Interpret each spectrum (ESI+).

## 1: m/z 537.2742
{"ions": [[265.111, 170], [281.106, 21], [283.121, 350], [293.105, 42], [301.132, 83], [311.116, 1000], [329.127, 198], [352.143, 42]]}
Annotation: Formula candidates: C26H41N4O6S+ (89% of fragment height). RT = 5.4 min

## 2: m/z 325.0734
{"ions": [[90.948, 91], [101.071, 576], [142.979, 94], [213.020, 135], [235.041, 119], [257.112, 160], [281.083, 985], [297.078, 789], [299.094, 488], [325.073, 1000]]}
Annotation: Likely iron adduct ion: FeC14H21O5+. (p = 0.85). RT = 5.5 min

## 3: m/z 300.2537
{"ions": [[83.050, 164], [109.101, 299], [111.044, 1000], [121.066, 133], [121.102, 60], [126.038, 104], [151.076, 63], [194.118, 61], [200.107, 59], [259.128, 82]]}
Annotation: Fragments: 151.076 C9H11O2+, 121.102 C9H13+, 121.066 C8H9O+, 111.044 C6H7O2+, 109.101 C8H13+, 83.050 C5H7O+. Ion formula probably C17H34NO3+. (p = 0.79). RT = 5.3 min

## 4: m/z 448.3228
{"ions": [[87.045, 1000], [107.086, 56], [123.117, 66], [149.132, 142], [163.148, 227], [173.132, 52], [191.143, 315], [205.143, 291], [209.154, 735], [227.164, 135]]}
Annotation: Small ions: 173.132 C13H17+, 163.148 C12H19+, 149.132 C11H17+, 123.117 C9H15+, 107.086 C8H11+, 87.045 C4H7O2+. Formula candidates: C30H42NO2+ (87% of fragment height). RT = 5.3 min

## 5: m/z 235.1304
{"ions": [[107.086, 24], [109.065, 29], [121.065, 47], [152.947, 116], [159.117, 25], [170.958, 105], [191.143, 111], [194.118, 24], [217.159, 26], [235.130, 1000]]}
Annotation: The ion is C12H20NaO3+. This ion alone may not settle the call. RT = 5.4 min

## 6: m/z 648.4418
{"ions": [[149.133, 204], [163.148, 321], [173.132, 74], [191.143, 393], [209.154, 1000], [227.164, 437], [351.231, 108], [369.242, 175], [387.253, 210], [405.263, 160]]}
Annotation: Small ions: 173.132 C13H17+, 163.148 C12H19+, 149.133 C11H17+. RT = 5.3 min

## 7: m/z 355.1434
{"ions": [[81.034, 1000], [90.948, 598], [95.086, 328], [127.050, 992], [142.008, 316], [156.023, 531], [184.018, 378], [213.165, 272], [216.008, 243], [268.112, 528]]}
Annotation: Small ions: 127.050 C5H7N2O2+, 95.086 C7H11+, 81.034 C5H5O+. RT = 5.3 min

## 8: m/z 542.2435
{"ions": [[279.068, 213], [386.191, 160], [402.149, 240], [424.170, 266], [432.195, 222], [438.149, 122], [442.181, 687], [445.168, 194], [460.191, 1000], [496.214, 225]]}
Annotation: Formula candidates: C35H32N3O3+ (90% of fragment height). RT = 5.6 min

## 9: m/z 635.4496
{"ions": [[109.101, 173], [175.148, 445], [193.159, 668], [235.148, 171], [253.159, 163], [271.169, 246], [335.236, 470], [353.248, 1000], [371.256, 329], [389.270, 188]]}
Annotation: Small ions: 109.101 C8H13+. RT = 5.7 min

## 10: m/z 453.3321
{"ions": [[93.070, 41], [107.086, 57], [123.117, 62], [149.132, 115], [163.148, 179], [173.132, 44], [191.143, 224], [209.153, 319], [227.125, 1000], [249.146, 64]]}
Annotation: Small ions: 163.148 C12H19+, 149.132 C11H17+, 123.117 C9H15+, 107.086 C8H11+. RT = 5.3 min

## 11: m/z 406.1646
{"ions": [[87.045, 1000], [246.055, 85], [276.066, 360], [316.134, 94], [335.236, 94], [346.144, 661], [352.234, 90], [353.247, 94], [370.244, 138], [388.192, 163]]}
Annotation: Mass differences fit C2H4O2 to 346.144. Ion formula probably C24H24NO5+. (p = 0.59). RT = 5.3 min

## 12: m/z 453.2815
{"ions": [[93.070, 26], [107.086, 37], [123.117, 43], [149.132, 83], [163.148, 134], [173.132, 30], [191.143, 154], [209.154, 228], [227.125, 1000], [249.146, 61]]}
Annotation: Small ions: 163.148 C12H19+, 149.132 C11H17+. Formula candidates: C23H42NaO7+ (100% of fragment height). RT = 5.3 min

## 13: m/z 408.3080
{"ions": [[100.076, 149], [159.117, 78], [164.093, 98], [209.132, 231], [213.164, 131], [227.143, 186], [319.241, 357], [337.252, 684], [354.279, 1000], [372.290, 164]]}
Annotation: Peaks explained: 354.279 C24H36NO+, 337.252 C24H33O+. C24H42NO4+; most likely C24H41NO4 as [M+H]+. No structure assigned. Class: Steroids and steroid derivatives. (p = 0.84). RT = 5.5 min.
Possible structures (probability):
  CC(CCC(N)=O)C1CCC2C3C(O)CC4CC(O)CCC4(C)C3CC(O)C12C as [M+H]+: 47%
  CC(CCC(=O)O)C1CCC2C3C(O)CC4CC(N)CCC4(C)C3CC(O)C12C as [M+H]+: 5%
  Apocholic acid, CC(CCC(=O)O)C1CCC2=C3CCC4CC(O)CCC4(C)C3CC(O)C21C as [M+NH4]+: 4%
  none of these: 44%

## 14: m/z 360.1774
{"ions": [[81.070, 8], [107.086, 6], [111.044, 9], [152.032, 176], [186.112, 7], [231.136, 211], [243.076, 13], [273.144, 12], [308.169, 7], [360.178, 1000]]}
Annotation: Mass differences fit C5H7NO3 to 231.136. C18H27NNaO5+; most likely C18H27NO5 as [M+Na]+. No structure assigned. This ion alone may not settle the call. (p = 0.78). RT = 5.6 min

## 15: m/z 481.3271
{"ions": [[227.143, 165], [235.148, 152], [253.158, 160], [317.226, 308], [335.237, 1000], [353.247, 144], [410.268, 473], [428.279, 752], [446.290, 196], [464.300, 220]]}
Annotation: Mass differences fit NH3 to 464.300, H2O + NH3 to 446.290. Peaks explained: 428.279 C26H38NO4+, 335.237 C24H31O+. Tentatively 7-oxo-glycodeoxycholate, CC(CCC(=O)NCC(=O)O)C1CCC2C3C(=O)CC4CC(O)CCC4(C)C3CC(O)C12C (C26H41NO6, [M+NH4]+). Class: Steroids and steroid derivatives. (p = 0.60). RT = 5.4 min.
Possible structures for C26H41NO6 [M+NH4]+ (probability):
  7-oxo-glycodeoxycholate, CC(CCC(=O)NCC(=O)O)C1CCC2C3C(=O)CC4CC(O)CCC4(C)C3CC(O)C12C: 60%
  none of these: 40%

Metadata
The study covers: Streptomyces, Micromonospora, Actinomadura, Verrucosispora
Mass spectrometer: Q Exactive
Medium: medium A1
Material: bacterial culture crude extract
Time: 7 days
Extract: ethyl acetate
Strain: PTE-049
Method: Q Exactive, C18, positive mode
Title: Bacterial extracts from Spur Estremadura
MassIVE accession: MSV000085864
